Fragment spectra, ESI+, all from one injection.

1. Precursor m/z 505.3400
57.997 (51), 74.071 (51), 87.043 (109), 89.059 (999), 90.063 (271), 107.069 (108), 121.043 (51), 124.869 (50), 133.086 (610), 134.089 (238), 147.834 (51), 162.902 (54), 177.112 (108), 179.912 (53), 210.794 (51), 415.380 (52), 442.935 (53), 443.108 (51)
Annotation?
Ion C22H50NO11+, likely [M+NH4]+ of C22H46O11; structure open. What was isolated is the M+1 isotope of that ion. Retention time: 333 s.

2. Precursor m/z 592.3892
87.044 (122, C4H7O2+), 89.059 (999, C4H9O2+), 90.062 (36), 107.070 (85, C4H11O3+), 131.070 (32), 133.086 (582, C6H13O3+), 134.089 (35), 177.112 (69, C8H17O4+)
Identity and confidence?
Ion C26H58NO13+, likely [M+NH4]+ of C26H54O13; structure open. Retention time: 357 s.
Possible structures for C26H54O13 [M+NH4]+ (probability): CCOCCOCCOCCOCCOCCOCCOCCOCCOCCOCCOCCOCCO (43%); OCCOCCOCCOCCOCCOCCCCOCCOCCOCCOCCOCCOCCO (5%); none of these (52%)

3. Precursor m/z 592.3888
87.044 (127, C4H7O2+), 89.059 (999, C4H9O2+), 90.063 (67), 107.070 (66, C4H11O3+), 131.070 (26), 133.086 (496, C6H13O3+), 134.089 (41), 177.112 (55, C8H17O4+)
Which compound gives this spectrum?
Ion C26H58NO13+, likely [M+NH4]+ of C26H54O13; structure open. Retention time: 385 s.
Possible structures for C26H54O13 [M+NH4]+ (probability): CCOCCOCCOCCOCCOCCOCCOCCOCCOCCOCCOCCOCCO (43%); OCCOCCOCCOCCOCCOCCCCOCCOCCOCCOCCOCCOCCO (5%); none of these (52%)

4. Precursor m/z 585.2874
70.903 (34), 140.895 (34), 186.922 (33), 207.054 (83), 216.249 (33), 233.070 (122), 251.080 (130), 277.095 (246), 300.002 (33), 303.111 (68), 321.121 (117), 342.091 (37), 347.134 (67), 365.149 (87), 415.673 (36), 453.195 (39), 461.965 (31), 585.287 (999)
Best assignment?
The ion is C24H50KO13+. Another ion of the same compound would help confirm this. Retention time: 401 s.

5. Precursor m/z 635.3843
87.044 (185, C4H7O2+), 89.059 (999, C4H9O2+), 107.070 (78, C4H11O3+), 131.070 (28), 133.086 (461, C6H13O3+), 177.112 (36)
Annotation?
Likely HO-PEG14-OH, OCCOCCOCCOCCOCCOCCOCCOCCOCCOCCOCCOCCOCCOCCO or a close isomer (C28H58O15, [M+H]+). Likely class: Organooxygen compounds. Retention time: 414 s.
Possible structures for C28H58O15 [M+H]+ (probability): HO-PEG14-OH, OCCOCCOCCOCCOCCOCCOCCOCCOCCOCCOCCOCCOCCOCCO (42%); none of these (58%)

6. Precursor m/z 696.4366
87.044 (152, C4H7O2+), 89.059 (999, C4H9O2+), 90.063 (42), 107.070 (71, C4H11O3+), 131.070 (40, C6H11O3+), 133.086 (524, C6H13O3+), 134.089 (24), 177.112 (54, C8H17O4+)
Best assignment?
[M+NH4]+ of C30H62O16, probably HO-PEG15-OH, OCCOCCOCCOCCOCCOCCOCCOCCOCCOCCOCCOCCOCCOCCOCCO. Retention time: 439 s.
Possible structures for C30H62O16 [M+NH4]+ (probability): HO-PEG15-OH, OCCOCCOCCOCCOCCOCCOCCOCCOCCOCCOCCOCCOCCOCCOCCO (89%); none of these (11%)

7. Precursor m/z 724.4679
87.044 (155, C4H7O2+), 89.059 (999, C4H9O2+), 90.063 (30), 107.070 (63, C4H11O3+), 131.070 (35), 133.086 (504, C6H13O3+), 134.089 (21), 177.112 (52, C8H17O4+)
What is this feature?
Best ion formula, uncertain: C32H70NO16+. Retention time: 445 s.
Possible structures for C32H66O16 [M+NH4]+ (probability): OCCOCCOCCOCCOCCOCCOCCOCCCCOCCOCCOCCOCCOCCOCCOCCO (in silico) (11%); CCOCCOCCOCCOCCOCCOCCOCCOCCOCCOCCOCCOCCOCCOCCOCCO (4%); none of these (85%)

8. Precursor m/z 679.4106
87.044 (210, C4H7O2+), 89.059 (999, C4H9O2+), 90.063 (38), 107.070 (69, C4H11O3+), 117.091 (23), 131.070 (31), 133.086 (440, C6H13O3+), 134.089 (21), 177.112 (36)
What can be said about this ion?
[M+H]+ of C30H62O16, probably HO-PEG15-OH, OCCOCCOCCOCCOCCOCCOCCOCCOCCOCCOCCOCCOCCOCCOCCO. Retention time: 460 s.
Possible structures for C30H62O16 [M+H]+ (probability): HO-PEG15-OH, OCCOCCOCCOCCOCCOCCOCCOCCOCCOCCOCCOCCOCCOCCOCCO (86%); none of these (14%)

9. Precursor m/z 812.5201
87.044 (180, C4H7O2+), 89.059 (999, C4H9O2+), 90.062 (27), 107.070 (54, C4H11O3+), 131.070 (45, C6H11O3+), 133.086 (542, C6H13O3+), 134.088 (25), 177.112 (47, C8H17O4+)
Which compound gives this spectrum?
Ion C36H78NO18+, likely [M+NH4]+ of C36H74O18; structure open. Likely class: Organooxygen compounds. Retention time: 496 s.
Possible structures for C36H74O18 [M+NH4]+ (probability): CCC(COCCOCCOCCOCCOCCO)(COCCOCCOCCOCCOCCO)COCCOCCOCCOCCOCCO (30%); CCC(COCCOCCOCCOCCO)(COCCOCCOCCOCCO)COCCOCCOCCOCCOCCOCCOCCO (in silico) (5%); CCC(CO)(COCCOCCOCCOCCOCCOCCOCCO)COCCOCCOCCOCCOCCOCCOCCOCCO (in silico) (4%); none of these (61%)

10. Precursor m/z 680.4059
73.028 (999, C3H5O2+), 74.009 (50), 87.044 (67, C4H7O2+), 89.060 (721, C4H9O2+), 133.086 (411, C6H13O3+), 198.235 (50), 226.873 (53), 264.200 (55), 367.356 (54, C24H47O2+), 505.881 (56), 548.656 (66), 578.964 (61), 622.990 (55), 636.477 (60), 645.777 (56)
Identity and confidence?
Ion C29H62NO16+, likely [M+NH4]+ of C29H58O16; structure open. Retention time: 516 s.
Possible structures for C29H58O16 [M+NH4]+ (probability): O=COCCOCCOCCOCCOCCOCCOCCOCCOCCOCCOCCOCCOCCOCCO (in silico) (18%); O=C(O)CCOCCOCCOCCOCCOCCOCCOCCOCCOCCOCCOCCOCCOCCO (7%); COC(=O)COCCOCCOCCOCCOCCOCCOCCOCCOCCOCCOCCOCCOCCO (4%); none of these (71%)

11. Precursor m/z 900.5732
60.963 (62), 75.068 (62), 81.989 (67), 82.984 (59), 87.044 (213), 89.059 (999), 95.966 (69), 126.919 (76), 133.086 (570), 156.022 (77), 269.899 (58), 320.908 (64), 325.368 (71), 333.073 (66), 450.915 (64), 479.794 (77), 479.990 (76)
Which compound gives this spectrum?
Fragments with one fitting formula: 133.086 C6H13O3+, 89.059 C4H9O2+, 87.044 C4H7O2+. Commonly read as 133.086 (polyethylene glycol unit), 89.059 (polyethylene glycol unit), though other structures fit. Formula: undetermined. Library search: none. Retention time: 522 s.

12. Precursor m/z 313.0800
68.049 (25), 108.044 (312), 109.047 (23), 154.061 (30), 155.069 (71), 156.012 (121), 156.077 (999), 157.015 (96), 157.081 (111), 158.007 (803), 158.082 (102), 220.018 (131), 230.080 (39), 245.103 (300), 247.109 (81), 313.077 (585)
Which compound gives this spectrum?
Fragments with one fitting formula: 156.077 C6H10N3O2+, 108.044 C6H6NO+. Formula: undetermined. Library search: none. Retention time: 541 s.

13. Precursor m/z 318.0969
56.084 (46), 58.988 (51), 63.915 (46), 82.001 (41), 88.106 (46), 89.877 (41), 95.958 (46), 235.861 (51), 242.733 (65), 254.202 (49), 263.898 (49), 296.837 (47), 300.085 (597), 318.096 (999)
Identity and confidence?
Neutral losses: H2O to 300.085. Ranked ion formulas (unconfirmed): C16H16NO6+ (score 0.57, explains 23%). The first would be C16H15NO6 as [M+H]+. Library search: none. Retention time: 566 s.

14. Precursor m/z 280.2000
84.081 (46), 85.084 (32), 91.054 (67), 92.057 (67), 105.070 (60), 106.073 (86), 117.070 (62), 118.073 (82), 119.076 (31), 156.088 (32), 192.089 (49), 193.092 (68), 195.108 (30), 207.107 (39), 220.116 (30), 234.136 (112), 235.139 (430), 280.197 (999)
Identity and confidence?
Fragments with one fitting formula: 117.070 C9H9+, 105.070 C8H9+, 91.054 C7H7+, 84.081 C5H10N+. Commonly read as 91.054 (benzyl or tropylium), though other structures fit. Formula: undetermined. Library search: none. Retention time: 591 s.

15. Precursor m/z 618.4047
71.048 (92, C4H7O+), 87.044 (259, C4H7O2+), 89.059 (999, C4H9O2+), 95.085 (129, C7H11+), 109.101 (278, C8H13+), 119.084 (126, C9H11+), 131.070 (58, C6H11O3+), 133.086 (670, C6H13O3+), 137.096 (290, C9H13O+), 155.106 (266, C9H15O2+), 165.845 (93), 172.132 (120), 173.117 (447, C9H17O3+), 182.150 (56), 199.133 (802, C11H19O3+), 427.044 (54), 542.313 (57), 569.364 (61)
Which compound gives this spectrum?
Best ion formula, uncertain: C28H60NO13+. Retention time: 687 s.

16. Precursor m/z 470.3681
57.033 (80, C3H5O+), 59.049 (999, C3H7O+), 86.012 (61), 90.927 (62), 115.075 (69, C6H11O2+), 117.091 (843, C6H13O2+), 121.055 (54), 121.872 (52), 124.967 (52), 126.015 (76), 144.086 (51), 152.951 (53), 175.132 (106, C9H19O3+), 203.202 (53), 213.766 (61), 343.152 (54), 386.028 (60), 460.146 (51)
Identity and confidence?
Ion C23H52NO8+, likely [M+NH4]+ of C23H48O8; structure open. This scan alone may not settle the call. Retention time: 691 s.
Possible structures for C23H48O8 [M+NH4]+ (probability): CCOC(C)COC(C)COC(C)COC(C)COC(C)COC(C)COC(C)CO (19%); CCOCC(C)OCC(C)OCC(C)OCC(C)OCC(C)OCC(C)OCC(C)O (12%); none of these (69%)

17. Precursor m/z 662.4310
67.054 (65, C5H7+), 71.049 (53, C4H7O+), 87.044 (288, C4H7O2+), 89.059 (999, C4H9O2+), 95.085 (75, C7H11+), 107.070 (57, C4H11O3+), 109.101 (362, C8H13+), 119.085 (121, C9H11+), 131.071 (59, C6H11O3+), 133.086 (543, C6H13O3+), 137.096 (273, C9H13O+), 155.106 (202, C9H15O2+), 169.123 (45, C10H17O2+), 172.133 (54, C9H18NO2+), 173.117 (440, C9H17O3+), 177.112 (83, C8H17O4+), 187.134 (44), 199.133 (878, C11H19O3+)
Annotation?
Best ion formula, uncertain: C30H64NO14+. Retention time: 700 s.

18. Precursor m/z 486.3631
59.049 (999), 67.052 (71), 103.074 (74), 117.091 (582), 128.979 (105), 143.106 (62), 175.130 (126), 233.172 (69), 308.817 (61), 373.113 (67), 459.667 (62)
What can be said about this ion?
Fragments with one fitting formula: 117.091 C6H13O2+, 59.049 C3H7O+. Formula: undetermined. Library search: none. Retention time: 705 s.

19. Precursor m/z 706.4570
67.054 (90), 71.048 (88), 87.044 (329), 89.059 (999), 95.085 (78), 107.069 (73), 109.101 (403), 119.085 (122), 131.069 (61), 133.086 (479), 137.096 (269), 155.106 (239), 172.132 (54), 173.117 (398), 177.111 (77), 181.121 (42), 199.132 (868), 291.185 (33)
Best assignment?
Fragments with one fitting formula: 173.117 C9H17O3+, 155.106 C9H15O2+, 137.096 C9H13O+, 133.086 C6H13O3+, 119.085 C9H11+, 109.101 C8H13+, 95.085 C7H11+, 89.059 C4H9O2+, 87.044 C4H7O2+, 67.054 C5H7+. Commonly read as 133.086 (polyethylene glycol unit), 89.059 (polyethylene glycol unit), though other structures fit. Formula: undetermined. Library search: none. Retention time: 710 s.

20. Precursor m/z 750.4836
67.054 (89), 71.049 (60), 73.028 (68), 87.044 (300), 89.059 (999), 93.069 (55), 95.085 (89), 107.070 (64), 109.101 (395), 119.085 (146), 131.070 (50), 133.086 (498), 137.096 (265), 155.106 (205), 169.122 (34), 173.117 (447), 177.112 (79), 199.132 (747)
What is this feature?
Fragments with one fitting formula: 173.117 C9H17O3+, 155.106 C9H15O2+, 137.096 C9H13O+, 133.086 C6H13O3+, 131.070 C6H11O3+, 119.085 C9H11+, 109.101 C8H13+, 107.070 C4H11O3+, 95.085 C7H11+, 93.069 C7H9+, 89.059 C4H9O2+, 87.044 C4H7O2+, 73.028 C3H5O2+, 71.049 C4H7O+, 67.054 C5H7+. Commonly read as 133.086 (polyethylene glycol unit), 89.059 (polyethylene glycol unit), though other structures fit. Ranked ion formulas (unconfirmed): C34H72NO16+ (score 0.38, explains 96%). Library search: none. Retention time: 719 s.

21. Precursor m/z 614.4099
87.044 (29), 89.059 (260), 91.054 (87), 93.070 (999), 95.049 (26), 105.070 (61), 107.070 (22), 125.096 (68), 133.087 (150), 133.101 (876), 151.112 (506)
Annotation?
Ranked ion formulas (unconfirmed): C29H60NO12+ (score 0.87, explains 78%). The first would be C29H56O12 as [M+NH4]+. If C29H60NO12+: fragment formulas: 151.112 C10H15O+, 133.101 C10H13+, 125.096 C8H13O+, 105.070 C8H9+, 93.070 C7H9+, 91.054 C7H7+, 89.059 C4H9O2+. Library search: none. Retention time: 721 s.

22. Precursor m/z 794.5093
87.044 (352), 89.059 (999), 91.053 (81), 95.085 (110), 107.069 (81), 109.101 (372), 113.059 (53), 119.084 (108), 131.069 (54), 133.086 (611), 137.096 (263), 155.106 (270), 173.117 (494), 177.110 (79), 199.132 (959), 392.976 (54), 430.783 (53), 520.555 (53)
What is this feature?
Fragments with one fitting formula: 173.117 C9H17O3+, 155.106 C9H15O2+, 137.096 C9H13O+, 133.086 C6H13O3+, 113.059 C6H9O2+, 109.101 C8H13+, 95.085 C7H11+, 89.059 C4H9O2+, 87.044 C4H7O2+. Commonly read as 133.086 (polyethylene glycol unit), 89.059 (polyethylene glycol unit), though other structures fit. Formula: undetermined. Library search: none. Retention time: 727 s.

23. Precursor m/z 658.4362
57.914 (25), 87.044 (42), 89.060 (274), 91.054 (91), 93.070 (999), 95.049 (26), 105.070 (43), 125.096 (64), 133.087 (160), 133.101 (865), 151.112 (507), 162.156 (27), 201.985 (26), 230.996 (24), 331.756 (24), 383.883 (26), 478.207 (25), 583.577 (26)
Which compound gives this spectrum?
Ranked ion formulas (unconfirmed): C31H64NO13+ (score 0.76, explains 68%). The first would be C31H60O13 as [M+NH4]+. If C31H64NO13+: main product ions: 151.112 C10H15O+, 133.101 C10H13+, 133.087 C6H13O3+, 125.096 C8H13O+, 105.070 C8H9+, 93.070 C7H9+, 91.054 C7H7+, 89.060 C4H9O2+, 87.044 C4H7O2+. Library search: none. Retention time: 729 s.

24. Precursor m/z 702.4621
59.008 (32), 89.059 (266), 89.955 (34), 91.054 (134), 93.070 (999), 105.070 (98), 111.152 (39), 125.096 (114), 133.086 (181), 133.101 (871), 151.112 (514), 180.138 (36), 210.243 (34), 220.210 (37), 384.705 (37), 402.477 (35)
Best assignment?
Ranked ion formulas (unconfirmed): C33H68NO14+ (score 0.59, explains 71%). The first would be C33H64O14 as [M+NH4]+. If C33H68NO14+: main product ions: 151.112 C10H15O+, 133.101 C10H13+, 133.086 C6H13O3+, 125.096 C8H13O+, 105.070 C8H9+, 93.070 C7H9+, 91.054 C7H7+, 89.059 C4H9O2+. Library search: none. Retention time: 739 s.

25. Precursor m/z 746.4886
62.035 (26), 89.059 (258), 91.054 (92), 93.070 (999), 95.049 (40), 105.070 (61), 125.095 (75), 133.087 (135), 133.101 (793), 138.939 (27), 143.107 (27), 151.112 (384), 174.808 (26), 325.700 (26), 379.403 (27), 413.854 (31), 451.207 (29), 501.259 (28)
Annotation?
Fragments with one fitting formula: 151.112 C10H15O+, 133.101 C10H13+, 125.095 C8H13O+, 105.070 C8H9+, 93.070 C7H9+, 91.054 C7H7+, 89.059 C4H9O2+. Commonly read as 89.059 (polyethylene glycol unit), though other structures fit. Formula: undetermined. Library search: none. Retention time: 749 s.

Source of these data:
Instrument: Q Exactive
Run type: blank
Title: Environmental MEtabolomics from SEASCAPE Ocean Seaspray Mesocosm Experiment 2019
